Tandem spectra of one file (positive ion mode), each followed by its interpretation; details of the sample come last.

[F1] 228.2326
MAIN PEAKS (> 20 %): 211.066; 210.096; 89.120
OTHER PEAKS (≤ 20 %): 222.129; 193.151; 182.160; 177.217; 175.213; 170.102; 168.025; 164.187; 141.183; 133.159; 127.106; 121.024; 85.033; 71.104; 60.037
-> Ion formula probably C14H30NO+. This scan alone may not settle the call. Some main peaks are unassigned, so the spectrum may be mixed. RT 445 s.

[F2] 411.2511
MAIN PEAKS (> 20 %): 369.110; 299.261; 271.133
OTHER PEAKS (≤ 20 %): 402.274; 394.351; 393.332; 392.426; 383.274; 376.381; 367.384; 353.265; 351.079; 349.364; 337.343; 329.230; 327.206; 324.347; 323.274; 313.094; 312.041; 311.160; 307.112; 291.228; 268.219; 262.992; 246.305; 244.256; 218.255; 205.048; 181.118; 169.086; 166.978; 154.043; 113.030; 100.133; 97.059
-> Ion formula probably C24H36NaO4+. RT 446 s.

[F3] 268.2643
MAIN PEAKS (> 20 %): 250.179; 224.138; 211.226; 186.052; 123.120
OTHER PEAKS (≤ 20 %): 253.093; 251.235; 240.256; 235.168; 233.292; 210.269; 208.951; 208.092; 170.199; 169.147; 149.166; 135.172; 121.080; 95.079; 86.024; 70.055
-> Ion formula probably C17H34NO+. This scan alone may not settle the call. Some main peaks are unassigned, so the spectrum may be mixed. RT 456 s.

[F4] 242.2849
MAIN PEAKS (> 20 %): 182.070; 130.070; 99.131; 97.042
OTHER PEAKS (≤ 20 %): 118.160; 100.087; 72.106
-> Ion formula probably C16H36N+. Some main peaks are unassigned, so the spectrum may be mixed. RT 459 s.

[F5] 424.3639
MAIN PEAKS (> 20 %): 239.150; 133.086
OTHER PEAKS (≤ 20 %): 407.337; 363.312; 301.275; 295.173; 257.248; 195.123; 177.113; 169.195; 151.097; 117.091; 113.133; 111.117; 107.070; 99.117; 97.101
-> Losses from the precursor: NH3 to 407.337. Peaks explained: 407.337 C22H47O6+, 239.150 C10H23O6+, 195.123 C8H19O5+, 169.195 C12H25+, 151.097 C6H15O4+, 97.101 C7H13+. Likely Laureth-5, CCCCCCCCCCCCOCCOCCOCCOCCOCCO or a close isomer (C22H46O6, [M+NH4]+). Class: Organooxygen compounds. RT 460 s.
Structure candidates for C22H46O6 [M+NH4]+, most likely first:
  Laureth-5, CCCCCCCCCCCCOCCOCCOCCOCCOCCO 0.76
  something else 0.24

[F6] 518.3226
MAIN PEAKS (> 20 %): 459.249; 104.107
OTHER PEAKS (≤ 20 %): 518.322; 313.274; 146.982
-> Losses from the precursor: C3H9N to 459.249. Fragments: 459.249 C21H41NaO7P+, 146.982 C2H5NaO4P+, 104.107 C5H14NO+. Likely the lipid LPC 16:0 (C24H50NO7P, [M+Na]+). RT 461 s.

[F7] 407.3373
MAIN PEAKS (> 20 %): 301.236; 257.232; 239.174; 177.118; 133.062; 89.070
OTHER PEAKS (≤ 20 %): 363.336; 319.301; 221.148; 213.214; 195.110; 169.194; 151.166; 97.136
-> Composition C22H47O6+; not identified further. This scan alone may not settle the call. Some main peaks are unassigned, so the spectrum may be mixed. RT 462 s.

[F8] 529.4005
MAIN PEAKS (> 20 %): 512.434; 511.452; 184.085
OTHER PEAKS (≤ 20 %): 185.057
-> Ion formula probably C32H53N2O4+. This scan alone may not settle the call. RT 463 s.

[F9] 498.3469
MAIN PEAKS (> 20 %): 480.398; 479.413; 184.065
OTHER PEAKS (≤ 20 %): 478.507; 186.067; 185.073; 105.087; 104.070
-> Ion formula probably C24H51NO7P+. The selected precursor is its M+2 isotope peak. RT 464 s.

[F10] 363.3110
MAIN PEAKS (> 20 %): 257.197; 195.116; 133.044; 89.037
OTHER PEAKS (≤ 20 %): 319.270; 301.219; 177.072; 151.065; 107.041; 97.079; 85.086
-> Composition C20H43O5+; not identified further. This scan alone may not settle the call. RT 470 s.

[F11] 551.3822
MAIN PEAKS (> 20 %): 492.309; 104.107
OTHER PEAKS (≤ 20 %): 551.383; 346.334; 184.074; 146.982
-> Losses from the precursor: C3H9N to 492.309. Ion formula probably C32H52N2NaO4+. Another ion of the same compound would help confirm this. RT 470 s.

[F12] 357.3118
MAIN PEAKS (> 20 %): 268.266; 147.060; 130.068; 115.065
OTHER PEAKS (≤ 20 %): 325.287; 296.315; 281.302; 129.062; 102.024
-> Composition C20H41N2O3+; not identified further. This scan alone may not settle the call. Some main peaks are unassigned, so the spectrum may be mixed. RT 479 s.

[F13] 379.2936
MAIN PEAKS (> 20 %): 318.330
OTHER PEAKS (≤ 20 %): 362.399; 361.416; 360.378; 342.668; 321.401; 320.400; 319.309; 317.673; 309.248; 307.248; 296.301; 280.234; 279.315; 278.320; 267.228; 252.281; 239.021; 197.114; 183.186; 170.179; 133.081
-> Composition C20H40N2NaO3+; not identified further. Another ion of the same compound would help confirm this. Some main peaks are unassigned, so the spectrum may be mixed. RT 482 s.

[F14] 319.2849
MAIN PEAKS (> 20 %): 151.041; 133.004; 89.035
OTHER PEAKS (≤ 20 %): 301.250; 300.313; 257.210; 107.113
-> Composition C18H39O4+; not identified further. This scan alone may not settle the call. Some main peaks are unassigned, so the spectrum may be mixed. RT 483 s.

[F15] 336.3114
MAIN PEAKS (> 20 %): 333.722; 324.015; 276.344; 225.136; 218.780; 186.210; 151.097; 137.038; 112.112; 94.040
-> Composition C18H42NO4+; not identified further. Another ion of the same compound would help confirm this. RT 483 s.

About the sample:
Species: Homo sapiens
Instrument: LTQ Orbitrap Velos
Preparation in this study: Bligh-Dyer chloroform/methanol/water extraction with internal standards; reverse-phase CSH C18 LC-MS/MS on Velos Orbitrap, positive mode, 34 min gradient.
Sample: strain: HEK293T; time: 48 h; material: cells
Title: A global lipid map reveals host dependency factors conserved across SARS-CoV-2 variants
